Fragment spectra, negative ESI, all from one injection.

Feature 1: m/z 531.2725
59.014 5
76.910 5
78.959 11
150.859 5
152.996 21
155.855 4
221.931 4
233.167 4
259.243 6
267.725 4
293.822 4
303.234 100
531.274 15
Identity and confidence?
A weak lead: LPG 20:4, C26H45O9P, [M-H]-. Retention 571 s. Collision energy 40.
Peaks:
59.014: C2H3O2-
78.959: O3P-
152.996: C3H6O5P-
259.243: C19H31-
303.234: C20H31O2-
531.274: precursor

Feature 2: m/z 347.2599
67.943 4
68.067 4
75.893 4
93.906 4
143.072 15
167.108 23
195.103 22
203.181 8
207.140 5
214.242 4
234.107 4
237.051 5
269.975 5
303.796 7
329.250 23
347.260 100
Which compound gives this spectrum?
Best ion formula, uncertain: C22H35O3-. Retention 572 s. Collision energy 40.
Peaks:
143.072: C7H11O3-
167.108: C10H15O2- (loss of C12H20O)
195.103: C11H15O3- (loss of C11H20)
203.181: C15H23- (loss of C7H12O3)
207.140: C13H19O2- (loss of C9H16O)
329.250: C22H33O2- (loss of H2O)
347.260: precursor

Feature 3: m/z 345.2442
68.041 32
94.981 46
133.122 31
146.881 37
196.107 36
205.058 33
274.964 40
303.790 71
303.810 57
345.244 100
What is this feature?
Best ion formula, uncertain: C22H33O3-. This scan alone may not settle the call. Much of the strong signal is not assigned to this ion. Retention 572 s. Collision energy 40.

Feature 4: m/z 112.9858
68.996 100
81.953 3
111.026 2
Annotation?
Tentatively Trifluoroacetic acid, O=C(O)C(F)(F)F (C2HF3O2, [M-H]-). Retention 574 s. Collision energy 40.
Peaks:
68.996: CF3- (loss of CO2)
Possible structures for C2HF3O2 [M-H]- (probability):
Trifluoroacetic acid, O=C(O)C(F)(F)F, p=56%
2,2-difluoro-2-hydroxyacetyl fluoride, O=C(F)C(O)(F)F, p=8%
difluoromethyl carbonofluoridate, O=C(F)OC(F)F, p=4%
none of these, p=32%

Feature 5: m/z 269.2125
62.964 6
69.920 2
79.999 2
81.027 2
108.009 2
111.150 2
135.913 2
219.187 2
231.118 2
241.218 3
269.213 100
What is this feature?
Best ion formula, uncertain: C16H29O3-. This scan alone may not settle the call. Retention 575 s. Collision energy 40.

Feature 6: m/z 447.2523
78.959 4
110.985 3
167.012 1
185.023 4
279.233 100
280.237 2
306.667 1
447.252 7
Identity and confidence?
Tentatively CCCCCC=CCC=CCCCCCCCC(=O)OCC(O)COP(=O)(O)OC or a related isomer (C22H41O7P, [M-H]-). Retention 579 s. Collision energy 40.
Peaks:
78.959: O3P-
279.233: C18H31O2- (loss of C4H9O5P)
447.252: precursor
Possible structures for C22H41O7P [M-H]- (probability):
CCCCCC=CCC=CCCCCCCCC(=O)OCC(O)COP(=O)(O)OC, p=56%
CCCCCC=CCC=CCCCCCCCC(=O)OC(CO)COP(=O)(O)OC (in silico), p=6%
none of these, p=38%

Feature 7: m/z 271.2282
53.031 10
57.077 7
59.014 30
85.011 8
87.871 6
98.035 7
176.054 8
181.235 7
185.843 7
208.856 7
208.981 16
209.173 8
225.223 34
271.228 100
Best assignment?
Best ion formula, uncertain: C16H31O3-. Retention 580 s. Collision energy 40.

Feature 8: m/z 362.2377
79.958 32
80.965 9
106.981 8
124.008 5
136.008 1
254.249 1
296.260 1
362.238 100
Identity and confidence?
[M-H]- of C18H37NO4S; probably Tau-C16:0, CCCCCCCCCCCCCCCC(=O)NCCS(=O)(=O)O or a near isomer. Class: Fatty Acyls. Retention 581 s. Collision energy 40.
Peaks:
80.965: HO3S-
106.981: C2H3O3S-
124.008: C2H6NO3S-
362.238: precursor
Possible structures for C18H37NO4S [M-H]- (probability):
Tau-C16:0, CCCCCCCCCCCCCCCC(=O)NCCS(=O)(=O)O, p=81%
none of these, p=19%

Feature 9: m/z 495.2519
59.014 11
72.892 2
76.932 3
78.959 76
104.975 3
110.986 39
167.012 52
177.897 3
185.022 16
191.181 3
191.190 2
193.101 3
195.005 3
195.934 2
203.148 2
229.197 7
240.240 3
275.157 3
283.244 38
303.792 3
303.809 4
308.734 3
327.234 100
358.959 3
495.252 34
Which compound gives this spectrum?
Formula candidates: C26H40O7P- 0.55. If right, neutral C26H41O7P, [M-H]-. If C26H40O7P-: fragments: 283.244 C21H31-, 229.197 C17H25-, 185.022 C4H10O6P-, 167.012 C4H8O5P-, 110.986 CH4O4P-, 78.959 O3P-, 59.014 C2H3O2-. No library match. Retention 581 s. Collision energy 40.

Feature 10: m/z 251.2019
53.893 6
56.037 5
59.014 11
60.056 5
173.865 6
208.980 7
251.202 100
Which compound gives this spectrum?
The ion is C16H27O2-. This scan alone may not settle the call. Retention 581 s. Collision energy 40.

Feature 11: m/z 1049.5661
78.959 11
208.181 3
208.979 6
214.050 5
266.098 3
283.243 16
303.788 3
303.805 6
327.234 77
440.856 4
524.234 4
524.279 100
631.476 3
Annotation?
Best ion formula, uncertain: C54H87N2O14P2-. Retention 583 s. Collision energy 40.
Peaks:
78.959: O3P-
214.050: C5H13NO6P-

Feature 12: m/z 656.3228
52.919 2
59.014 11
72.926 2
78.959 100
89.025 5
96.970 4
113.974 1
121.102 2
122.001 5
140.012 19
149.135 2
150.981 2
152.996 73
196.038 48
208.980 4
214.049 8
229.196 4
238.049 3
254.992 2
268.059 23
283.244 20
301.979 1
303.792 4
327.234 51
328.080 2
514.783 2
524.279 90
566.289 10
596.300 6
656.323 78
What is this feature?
Best ion formula, uncertain: C30H52NNaO11P-. Another ion of the same compound would help confirm this. Retention 584 s. Collision energy 40.
Peaks:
59.014: C2H3O2-
78.959: O3P-
89.025: C3H5O3-
96.970: H2O4P-
122.001: C2H5NO3P-
656.323: precursor

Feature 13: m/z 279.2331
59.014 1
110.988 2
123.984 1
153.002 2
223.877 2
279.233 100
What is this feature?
The ion is C18H31O2-. Another ion of the same compound would help confirm this. Retention 585 s. Collision energy 40.

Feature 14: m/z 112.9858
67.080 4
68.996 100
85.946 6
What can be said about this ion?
Tentatively Trifluoroacetic acid, O=C(O)C(F)(F)F (C2HF3O2, [M-H]-). Retention 585 s. Collision energy 40.
Peaks:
68.996: CF3- (loss of CO2)
Possible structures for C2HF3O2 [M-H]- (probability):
Trifluoroacetic acid, O=C(O)C(F)(F)F, p=56%
2,2-difluoro-2-hydroxyacetyl fluoride, O=C(F)C(O)(F)F, p=9%
3,3,4-trifluorodioxetane, FC1OOC1(F)F, p=4%
none of these, p=31%

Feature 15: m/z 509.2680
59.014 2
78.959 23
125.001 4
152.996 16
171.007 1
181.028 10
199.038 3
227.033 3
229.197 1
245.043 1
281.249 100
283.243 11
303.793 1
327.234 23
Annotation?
C27H42O7P-; most likely C27H43O7P as [M-H]-. No structure assigned. Retention 586 s. Collision energy 40.
Peaks:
78.959: O3P-
125.001: C2H6O4P-
152.996: C3H6O5P-
181.028: C5H10O5P-
281.249: C18H33O2-
283.243: C21H31-
Possible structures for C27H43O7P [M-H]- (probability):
CCC=CCC=CCC=CCC=CCC=CCC=CCCC(=O)OCC(O)COP(=O)(O)OCC (in silico), p=13%
CCC=CCC=CCC=CCC=CCC=CCC=CCCC(=O)OC(CO)COP(=O)(O)OCC (in silico), p=7%
none of these, p=80%

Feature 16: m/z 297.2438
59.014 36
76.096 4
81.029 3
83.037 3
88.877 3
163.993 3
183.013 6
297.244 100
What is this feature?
Best ion formula, uncertain: C18H33O3-. Retention 587 s. Collision energy 40.
Peaks:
59.014: C2H3O2-
297.244: precursor

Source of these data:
Species: Homo sapiens
Acquired on: Thermo Q Exactive HF-X Orbitrap
Preparation in this study: Cells extracted with methanol:acetonitrile:water (2:2:1), dried, reconstituted in 50% methanol; UPLC BEH C18, positive and negative ESI, Q Exactive HF-X, full scan 70-1050 m/z with data-dependent MS/MS.
Treatment: beta-glucan plus physiologic carbon sources
Method: reversed phase C18, negative mode
Material: monocytes (cultured cells)
Run details: chromatography: Reversed phase; ACQUITY UPLC BEH C18 (100 x 2.1mm,1.7um); sample source: Cultured cells
Data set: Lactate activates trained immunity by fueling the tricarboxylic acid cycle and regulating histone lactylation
